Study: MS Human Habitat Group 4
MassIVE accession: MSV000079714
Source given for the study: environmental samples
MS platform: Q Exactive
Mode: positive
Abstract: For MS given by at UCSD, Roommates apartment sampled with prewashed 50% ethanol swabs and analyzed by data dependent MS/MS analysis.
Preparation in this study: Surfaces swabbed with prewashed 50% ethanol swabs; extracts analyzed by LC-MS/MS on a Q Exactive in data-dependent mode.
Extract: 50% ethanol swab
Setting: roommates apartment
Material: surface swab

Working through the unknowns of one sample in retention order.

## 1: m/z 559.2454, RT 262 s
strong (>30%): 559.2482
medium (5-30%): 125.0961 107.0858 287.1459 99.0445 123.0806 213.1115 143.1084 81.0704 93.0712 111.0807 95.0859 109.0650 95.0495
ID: Formula candidates: C20H39N4O14+ (score 0.13, explains 90%). Fragments with one fitting formula: 111.0807 C7H11O+, 107.0858 C8H11+, 99.0445 C5H7O2+, 95.0859 C7H11+, 81.0704 C6H9+.

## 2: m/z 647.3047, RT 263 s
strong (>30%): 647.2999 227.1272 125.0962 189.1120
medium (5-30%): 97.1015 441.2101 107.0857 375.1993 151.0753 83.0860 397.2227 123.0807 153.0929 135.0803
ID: Fragments with one fitting formula: 107.0857 C8H11+, 97.1015 C7H13+, 83.0860 C6H11+.

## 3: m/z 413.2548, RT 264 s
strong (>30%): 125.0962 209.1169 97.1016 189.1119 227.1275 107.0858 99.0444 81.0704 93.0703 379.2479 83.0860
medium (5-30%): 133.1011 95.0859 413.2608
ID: Peaks explained: 209.1169 C12H17O3+, 97.1016 C7H13+. Tentative composition C22H37O7+.

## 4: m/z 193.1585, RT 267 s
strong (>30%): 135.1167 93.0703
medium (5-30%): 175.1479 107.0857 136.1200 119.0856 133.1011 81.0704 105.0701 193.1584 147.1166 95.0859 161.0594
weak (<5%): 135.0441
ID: C13H21O+; most likely C13H20O as [M+H]+. No structure assigned.
Structure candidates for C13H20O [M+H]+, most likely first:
  Ionone, CC(=O)C=CC1C(C)=CCCC1(C)C, p=0.05
  1-(3-methyl-6-prop-1-en-2-ylcyclohex-2-en-1-yl)propan-2-one, C=C(C)C1CCC(C)=CC1CC(C)=O, p=0.05
  pseudoionone, CC(=O)C=CC=C(C)CCC=C(C)C, p=0.04
  something else, p=0.86

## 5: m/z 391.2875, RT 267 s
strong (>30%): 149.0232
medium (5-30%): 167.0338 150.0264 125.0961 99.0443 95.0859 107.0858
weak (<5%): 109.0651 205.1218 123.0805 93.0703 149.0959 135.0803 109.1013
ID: Formula candidates: C21H43O4S+ (score 0.41, explains 90%). Fragments with one fitting formula: 107.0858 C8H11+, 99.0443 C5H7O2+, 95.0859 C7H11+.

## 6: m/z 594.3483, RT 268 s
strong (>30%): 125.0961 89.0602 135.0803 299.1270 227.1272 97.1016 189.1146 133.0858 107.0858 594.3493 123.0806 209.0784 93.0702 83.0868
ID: Formula candidates: C28H52NO12+ (score 0.72, explains 82%). If C28H52NO12+: fragments: 299.1270 C18H19O4+, 227.1272 C12H19O4+, 133.0858 C6H13O3+, 107.0858 C8H11+, 97.1016 C7H13+, 89.0602 C4H9O2+.

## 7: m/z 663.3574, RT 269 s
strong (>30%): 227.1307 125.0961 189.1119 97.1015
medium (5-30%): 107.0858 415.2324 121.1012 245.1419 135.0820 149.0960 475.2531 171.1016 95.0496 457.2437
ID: Assigned ions: 415.2324 C21H35O8+, 189.1119 C9H17O4+, 107.0858 C8H11+, 97.1015 C7H13+. C32H55O14+; most likely C32H54O14 as [M+H]+. No structure assigned.

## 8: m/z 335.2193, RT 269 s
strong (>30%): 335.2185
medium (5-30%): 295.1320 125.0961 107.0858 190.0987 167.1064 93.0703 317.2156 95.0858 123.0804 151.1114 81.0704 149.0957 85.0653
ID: Tentative composition C18H32NaO4+. This ion alone may not settle the call.
